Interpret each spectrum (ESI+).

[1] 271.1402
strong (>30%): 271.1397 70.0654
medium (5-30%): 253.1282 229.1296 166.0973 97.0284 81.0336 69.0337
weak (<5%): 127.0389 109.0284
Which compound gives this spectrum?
Likely formula C11H18N4O4 ([M+H]+, ion C11H19N4O4+). Confidence 0.81. Retention 93 s.
Assigned peaks: 69.0337 = C4H5O+ | 70.0654 = C4H8N+ | 81.0336 = C5H5O+ | 97.0284 = C5H5O2+ | 109.0284 = C6H5O2+ | 127.0389 = C6H7O3+ | 166.0973 = C8H12N3O+ | 229.1296 = C9H17N4O3+ (loss of C2H2O) | 271.1397 = precursor

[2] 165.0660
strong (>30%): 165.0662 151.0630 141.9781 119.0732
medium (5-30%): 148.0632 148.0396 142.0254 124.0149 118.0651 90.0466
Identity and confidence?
The ion is C8H9N2O2+. Possibly formed in the source. Retention 276 s.

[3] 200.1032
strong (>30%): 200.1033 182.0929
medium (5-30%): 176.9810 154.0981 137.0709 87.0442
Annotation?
Likely formula C8H13N3O3 ([M+H]+, ion C8H14N3O3+). Confidence 0.89. Retention 93 s.
Assigned peaks: 87.0442 = C4H7O2+ | 137.0709 = C7H9N2O+ (loss of CH5NO2) | 154.0981 = C7H12N3O+ (loss of CH2O2) | 182.0929 = C8H12N3O2+ (loss of H2O) | 200.1033 = precursor

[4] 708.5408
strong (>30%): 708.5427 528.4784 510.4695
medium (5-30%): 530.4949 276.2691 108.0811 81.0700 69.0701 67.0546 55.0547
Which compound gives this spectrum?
Tentative composition C41H74NO8+. Confidence 0.67. Retention 1173 s.
Assigned peaks: 55.0547 = C4H7+ | 67.0546 = C5H7+ | 69.0701 = C5H9+ | 81.0700 = C6H9+ | 108.0811 = C7H10N+ | 276.2691 = C19H34N+ | 510.4695 = C35H60NO+ | 528.4784 = C35H62NO2+ | 530.4949 = C35H64NO2+ | 708.5427 = precursor

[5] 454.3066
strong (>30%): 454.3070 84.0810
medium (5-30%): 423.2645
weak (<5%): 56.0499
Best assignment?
Likely formula C27H39N3O3 ([M+H]+, ion C27H40N3O3+). Confidence 0.77. Retention 848 s.
Assigned peaks: 84.0810 = C5H10N+ | 423.2645 = C26H35N2O3+ (loss of CH5N) | 454.3070 = precursor

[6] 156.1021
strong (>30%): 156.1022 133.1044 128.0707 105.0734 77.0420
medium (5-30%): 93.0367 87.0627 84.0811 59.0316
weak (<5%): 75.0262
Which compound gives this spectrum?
Likely formula C8H13NO2 ([M+H]+, ion C8H14NO2+). Much of the strong signal is not assigned to this ion. Retention 1013 s.

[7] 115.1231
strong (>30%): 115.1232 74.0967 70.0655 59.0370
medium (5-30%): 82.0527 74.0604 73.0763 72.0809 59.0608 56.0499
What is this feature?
The ion is C6H15N2+. Likely class: Organonitrogen compounds. Confidence 1.00. Retention 1240 s.
Assigned peaks: 56.0499 = C3H6N+ (loss of C3H9N) | 59.0608 = C2H7N2+ (loss of C4H8) | 70.0655 = C4H8N+ (loss of C2H7N) | 72.0809 = C4H10N+ (loss of C2H5N) | 73.0763 = C3H9N2+ (loss of C3H6) | 74.0967 = C4H12N+ (loss of C2H3N) | 115.1232 = precursor

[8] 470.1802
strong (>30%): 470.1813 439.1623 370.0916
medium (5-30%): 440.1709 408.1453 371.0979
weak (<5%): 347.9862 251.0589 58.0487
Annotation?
Mass differences fit CH2O to 440.1709. Formula: undetermined. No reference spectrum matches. Retention 942 s.

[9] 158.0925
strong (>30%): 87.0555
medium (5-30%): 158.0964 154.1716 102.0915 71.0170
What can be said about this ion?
Likely formula C6H11N3O2 ([M+H]+, ion C6H12N3O2+). Confidence 0.89. Retention 1234 s.
Assigned peaks: 87.0555 = C3H7N2O+ (loss of C3H5NO) | 102.0915 = C5H12NO+ (loss of CN2O)

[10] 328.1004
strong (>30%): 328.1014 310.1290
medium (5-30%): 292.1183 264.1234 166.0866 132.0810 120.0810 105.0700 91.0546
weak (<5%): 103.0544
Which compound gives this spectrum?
Fragments with one fitting formula: 166.0866 C9H12NO2+, 132.0810 C9H10N+, 120.0810 C8H10N+, 105.0700 C8H9+, 91.0546 C7H7+. Commonly read as 120.0810 (phenylalanine immonium), though other structures fit. Formula: undetermined. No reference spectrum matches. Retention 294 s.

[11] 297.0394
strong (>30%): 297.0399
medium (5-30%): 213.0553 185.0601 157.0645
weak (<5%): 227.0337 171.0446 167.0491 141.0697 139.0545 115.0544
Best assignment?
Tentative composition C16H9O6+. Retention 969 s.

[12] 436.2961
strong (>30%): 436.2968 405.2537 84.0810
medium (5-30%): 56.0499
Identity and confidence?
Likely formula C27H37N3O2 ([M+H]+, ion C27H38N3O2+). Confidence 0.88. Retention 951 s.
Assigned peaks: 56.0499 = C3H6N+ | 84.0810 = C5H10N+ | 405.2537 = C26H33N2O2+ (loss of CH5N) | 436.2968 = precursor
Candidates for C27H37N3O2 [M+H]+, with the chance of each: CNCCN1CCC(c2ccc3[nH]c(-c4ccc(OC)c(OC)c4)c(C(C)C)c3c2)CC1: 0.43 | not listed: 0.57

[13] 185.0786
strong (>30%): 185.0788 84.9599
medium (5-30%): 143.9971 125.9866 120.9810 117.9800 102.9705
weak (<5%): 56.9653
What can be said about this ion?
Likely inorganic or metal-containing ion. Confidence 0.80. Retention 323 s.

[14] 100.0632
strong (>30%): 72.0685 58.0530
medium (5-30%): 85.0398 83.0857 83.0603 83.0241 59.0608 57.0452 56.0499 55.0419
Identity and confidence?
Mass differences fit CO to 72.0685, C2H2O to 58.0530. Fragments with one fitting formula: 85.0398 C3H5N2O+, 83.0603 C4H7N2+, 59.0608 C2H7N2+, 57.0452 C2H5N2+, 56.0499 C3H6N+. Formula: undetermined. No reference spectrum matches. Retention 1290 s.

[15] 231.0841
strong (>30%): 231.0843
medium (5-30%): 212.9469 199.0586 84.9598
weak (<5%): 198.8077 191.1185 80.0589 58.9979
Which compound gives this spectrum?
Tentative composition C8H16NaO6+. Confidence 0.51. Retention 195 s.
Assigned peaks: 199.0586 = C7H12NaO5+ (loss of CH4O) | 231.0843 = precursor
Candidates for C8H16O6 [M+Na]+, with the chance of each: 2-(hydroxymethyl)-4,6-dimethoxyoxane-3,5-diol, COC1OC(CO)C(O)C(OC)C1O: 0.12 | not listed: 0.88

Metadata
Species: Camellia sinensis
Mass spectrometer: Thermo Q-Exactive Focus
This injection: material: dark tea leaves
Dataset: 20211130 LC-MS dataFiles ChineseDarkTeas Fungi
